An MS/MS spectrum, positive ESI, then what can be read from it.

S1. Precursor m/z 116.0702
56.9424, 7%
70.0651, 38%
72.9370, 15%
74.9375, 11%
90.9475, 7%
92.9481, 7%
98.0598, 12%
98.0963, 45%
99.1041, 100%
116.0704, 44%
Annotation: Composition C5H10NO2+; not identified further. This scan alone may not settle the call. RT 4.5 min.

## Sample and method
Organism or sample type: Homo sapiens
Material: urine
Method: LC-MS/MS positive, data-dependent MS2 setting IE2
Treatment: smokers
Dataset: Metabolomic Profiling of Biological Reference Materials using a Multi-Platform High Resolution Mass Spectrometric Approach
